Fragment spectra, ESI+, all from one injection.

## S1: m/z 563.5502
97.102=0.105 C7H13+
111.081=0.073 C7H11O+
128.110=0.094
149.135=0.100
166.128=0.091
181.159=0.075 C12H21O+
282.280=1.000 C18H36NO+
283.281=0.300
501.359=0.083
561.371=0.164
Interpretation: Tentative composition C36H71N2O2+. This spectrum alone may not be enough to confirm it. Elutes at 458 s.

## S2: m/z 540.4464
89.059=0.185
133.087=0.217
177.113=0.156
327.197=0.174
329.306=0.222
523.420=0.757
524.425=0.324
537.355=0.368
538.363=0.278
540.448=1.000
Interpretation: Tentative composition C28H62NO8+. A better scan would help confirm this. Elutes at 458 s.

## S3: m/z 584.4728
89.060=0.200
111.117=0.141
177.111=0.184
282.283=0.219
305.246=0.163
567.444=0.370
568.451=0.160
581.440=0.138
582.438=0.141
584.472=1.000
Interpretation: Tentative composition C30H66NO9+. Elutes at 458 s.

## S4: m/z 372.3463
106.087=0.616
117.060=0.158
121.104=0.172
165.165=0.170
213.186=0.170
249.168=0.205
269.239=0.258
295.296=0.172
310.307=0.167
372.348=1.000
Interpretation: Tentative composition C22H46NO3+. A better scan would help confirm this. Some main peaks are unassigned, so the spectrum may be mixed. Elutes at 459 s.

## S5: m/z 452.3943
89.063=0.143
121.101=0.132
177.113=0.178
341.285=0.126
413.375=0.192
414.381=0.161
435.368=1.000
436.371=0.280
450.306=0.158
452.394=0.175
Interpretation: The ion is C24H54NO6+. A better scan would help confirm this. Elutes at 460 s.

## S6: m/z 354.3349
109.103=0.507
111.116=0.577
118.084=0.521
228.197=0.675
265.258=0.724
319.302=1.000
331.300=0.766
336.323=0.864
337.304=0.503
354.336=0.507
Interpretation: Tentative composition C22H44NO2+. A better scan would help confirm this. Some main peaks are unassigned, so the spectrum may be mixed. Elutes at 461 s.

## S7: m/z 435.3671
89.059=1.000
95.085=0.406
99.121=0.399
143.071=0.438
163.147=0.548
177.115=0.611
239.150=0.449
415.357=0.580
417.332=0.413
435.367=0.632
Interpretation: Tentative composition C24H51O6+. A better scan would help confirm this. Some main peaks are unassigned, so the spectrum may be mixed. Elutes at 461 s.

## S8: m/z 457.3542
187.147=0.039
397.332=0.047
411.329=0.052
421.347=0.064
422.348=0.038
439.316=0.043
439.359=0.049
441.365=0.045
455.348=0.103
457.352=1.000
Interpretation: Precursor loses C2H4O2 to 397.332. No formula scored well. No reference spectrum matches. Elutes at 463 s.

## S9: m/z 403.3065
159.115=0.047
171.139=1.000 C10H19O2+
172.142=0.176
367.335=0.042
385.346=0.130
401.289=0.070
Interpretation: [M+H]+ of C22H42O6; a weak lead is Triethylene glycol bis(2-ethylhexanoate), CCCCC(CC)C(=O)OCCOCCOCCOC(=O)C(CC)CCCC or something close to it. Elutes at 465 s.
Structure candidates for C22H42O6 [M+H]+, most likely first: Triethylene glycol bis(2-ethylhexanoate), CCCCC(CC)C(=O)OCCOCCOCCOC(=O)C(CC)CCCC 0.48 | CCCCC(CC)C(=O)OC(C)OCCOC(C)OC(=O)C(CC)CCCC 0.05 | CCCC(CCC)C(=O)OCCOCCOCCOC(=O)C(CCC)CCC (in silico) 0.03 | none of these 0.44

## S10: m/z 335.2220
113.131=0.072
149.023=1.000 C8H5O3+
150.028=0.129
195.121=0.075
205.086=0.092 C12H13O3+
223.095=0.102
224.099=0.054
Interpretation: Ion C20H31O4+, likely [M+H]+ of C20H30O4; structure open. Likely class: Benzene and substituted derivatives. Elutes at 468 s.
Structure candidates for C20H30O4 [M+H]+, most likely first: Butyl octyl phthalate, CCCCCCCCOC(=O)c1ccccc1C(=O)OCCCC 0.18 | 1-O-butyl 2-O-octan-2-yl benzene-1,2-dicarboxylate, CCCCCCC(C)OC(=O)c1ccccc1C(=O)OCCCC 0.03 | none of these 0.79

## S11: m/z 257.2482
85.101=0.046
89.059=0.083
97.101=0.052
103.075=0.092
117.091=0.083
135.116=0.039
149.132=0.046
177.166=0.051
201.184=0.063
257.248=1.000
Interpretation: Tentatively the lipid FA 15:0 methyl ester (C16H32O2, [M+H]+). Elutes at 476 s.

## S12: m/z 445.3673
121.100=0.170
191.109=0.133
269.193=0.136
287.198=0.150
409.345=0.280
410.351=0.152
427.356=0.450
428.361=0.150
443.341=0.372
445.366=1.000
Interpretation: The ion is C29H49O3+. Elutes at 489 s.

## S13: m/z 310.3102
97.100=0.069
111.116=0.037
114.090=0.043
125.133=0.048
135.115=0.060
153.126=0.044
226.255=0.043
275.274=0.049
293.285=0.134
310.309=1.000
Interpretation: The ion is C20H40NO+. A better scan would help confirm this. Elutes at 491 s.

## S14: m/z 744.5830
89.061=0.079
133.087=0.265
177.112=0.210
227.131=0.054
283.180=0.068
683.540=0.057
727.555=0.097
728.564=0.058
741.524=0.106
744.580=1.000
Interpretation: Tentative composition C38H82NO12+. Elutes at 494 s.

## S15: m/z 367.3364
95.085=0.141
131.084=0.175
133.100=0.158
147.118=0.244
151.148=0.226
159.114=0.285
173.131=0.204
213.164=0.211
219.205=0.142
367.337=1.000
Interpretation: The ion is C27H43+. Elutes at 501 s.

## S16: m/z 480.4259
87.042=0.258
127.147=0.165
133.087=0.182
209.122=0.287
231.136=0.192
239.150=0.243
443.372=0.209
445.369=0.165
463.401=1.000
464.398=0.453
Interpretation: Tentative composition C26H58NO6+. A better scan would help confirm this. Elutes at 503 s.

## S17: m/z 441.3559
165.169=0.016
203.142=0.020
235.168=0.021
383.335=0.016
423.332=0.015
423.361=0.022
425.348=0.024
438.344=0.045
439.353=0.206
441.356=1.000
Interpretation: No formula scored well. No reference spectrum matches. Elutes at 504 s.

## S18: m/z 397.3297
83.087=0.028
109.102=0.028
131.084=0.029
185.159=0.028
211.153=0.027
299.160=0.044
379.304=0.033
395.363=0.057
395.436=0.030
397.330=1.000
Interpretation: Tentative composition C22H46NaO4+. This ion alone may not settle the call. Elutes at 504 s.

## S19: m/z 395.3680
81.070=0.055 C6H9+
133.101=0.088 C10H13+
145.101=0.121 C11H13+
147.118=0.067 C11H15+
159.117=0.134 C12H15+
161.134=0.053
173.133=0.087 C13H17+
199.150=0.053
255.210=0.053 C19H27+
395.369=1.000 C29H47+ (precursor)
Interpretation: Tentative composition C29H47+. Likely class: Steroids and steroid derivatives. Elutes at 528 s.
Structure candidates, most likely first: Ikshusterol, CCC(CCC(C)C1CCC2C3C(O)C=C4CC(O)CCC4(C)C3CCC12C)C(C)C as [M+H-2H2O]+ 0.19 | Stigmast-4-ene-3,6-diol, CCC(CCC(C)C1CCC2C3CC(O)C4=CC(O)CCC4(C)C3CCC12C)C(C)C as [M+H-2H2O]+ 0.04 | CCC(CCC(C)C1CCC2C3C=CC4=CC=CCC4(C)C3CCC12C)C(C)C as [M+H]+ 0.04 | none of these 0.73

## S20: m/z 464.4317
89.060=0.057
133.086=0.143
195.124=0.200 C8H19O5+
447.405=1.000 C26H55O5+ (NH3 lost)
448.408=0.277
449.410=0.060
464.426=0.048 C26H58NO5+ (precursor)
Interpretation: [M+NH4]+ of C26H54O5; a weak lead is 2-[2-[2-(2-octadecoxyethoxy)ethoxy]ethoxy]ethanol, CCCCCCCCCCCCCCCCCCOCCOCCOCCOCCO or something close to it. Likely class: Organooxygen compounds. Elutes at 537 s.
Structure candidates for C26H54O5 [M+NH4]+, most likely first: 2-[2-[2-(2-octadecoxyethoxy)ethoxy]ethoxy]ethanol, CCCCCCCCCCCCCCCCCCOCCOCCOCCOCCO 0.56 | none of these 0.44

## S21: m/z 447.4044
89.061=0.462
98.106=0.106
107.071=0.169
113.132=0.224 C8H17+
133.085=0.988
177.115=0.199
195.123=0.808 C8H19O5+
197.138=0.113
445.312=0.212
447.404=1.000 C26H55O5+ (precursor)
Interpretation: Tentative composition C26H55O5+. A better scan would help confirm this. Elutes at 537 s.
Structure candidates for C26H54O5 [M+H]+, most likely first: 2-[2-[2-(2-octadecoxyethoxy)ethoxy]ethoxy]ethanol, CCCCCCCCCCCCCCCCCCOCCOCCOCCOCCO 0.24 | none of these 0.76

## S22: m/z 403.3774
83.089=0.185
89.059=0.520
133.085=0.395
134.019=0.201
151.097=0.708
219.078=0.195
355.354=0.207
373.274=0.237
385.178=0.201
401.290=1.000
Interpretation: By mass alone: 89.059 C4H9O2+. No formula scored well. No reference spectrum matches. Elutes at 539 s.

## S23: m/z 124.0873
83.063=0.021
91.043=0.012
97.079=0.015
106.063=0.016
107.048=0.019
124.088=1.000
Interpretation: The ion is C6H10N3+. A better scan would help confirm this. Elutes at 540 s.

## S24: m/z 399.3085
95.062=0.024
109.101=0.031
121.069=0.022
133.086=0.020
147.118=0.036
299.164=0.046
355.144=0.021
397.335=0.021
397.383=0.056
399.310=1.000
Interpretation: By mass alone: 133.086 C6H13O3+, 109.101 C8H13+. No formula scored well. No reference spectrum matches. Elutes at 541 s.

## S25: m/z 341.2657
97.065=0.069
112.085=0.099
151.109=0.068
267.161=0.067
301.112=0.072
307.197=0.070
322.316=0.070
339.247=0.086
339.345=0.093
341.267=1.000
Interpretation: By mass alone: 97.065 C6H9O+. No formula scored well. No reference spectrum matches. Elutes at 545 s.

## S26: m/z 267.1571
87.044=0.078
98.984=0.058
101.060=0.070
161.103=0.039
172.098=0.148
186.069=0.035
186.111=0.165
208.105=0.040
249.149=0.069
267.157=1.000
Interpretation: Tentative composition C13H24NaO4+. This spectrum alone may not be enough to confirm it. Elutes at 546 s.

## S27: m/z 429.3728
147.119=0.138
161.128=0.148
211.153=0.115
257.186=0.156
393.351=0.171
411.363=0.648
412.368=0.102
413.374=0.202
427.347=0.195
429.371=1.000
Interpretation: The ion is C29H49O2+. Elutes at 548 s.

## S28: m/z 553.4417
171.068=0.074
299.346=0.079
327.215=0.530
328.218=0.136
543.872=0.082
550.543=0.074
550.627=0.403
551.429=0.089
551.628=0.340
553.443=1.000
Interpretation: No formula scored well. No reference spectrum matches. Elutes at 548 s.

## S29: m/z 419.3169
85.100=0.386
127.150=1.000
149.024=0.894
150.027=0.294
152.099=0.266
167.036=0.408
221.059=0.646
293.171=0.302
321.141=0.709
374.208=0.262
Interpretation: The ion is C26H43O4+. Some main peaks are unassigned, so the spectrum may be mixed. Elutes at 549 s.

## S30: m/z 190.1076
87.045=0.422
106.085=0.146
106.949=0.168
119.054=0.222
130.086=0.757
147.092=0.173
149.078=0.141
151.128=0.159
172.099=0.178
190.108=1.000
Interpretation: The ion is C8H16NO4+. Elutes at 552 s.

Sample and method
Listed for the study as a whole: Homo sapiens, environmental samples
Mass spectrometer: maXis
Preparation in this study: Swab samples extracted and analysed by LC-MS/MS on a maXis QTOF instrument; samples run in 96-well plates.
Material: house floor surface
Project: Amazon skin and environmental samples
Keywords: Amazon, skin, environment
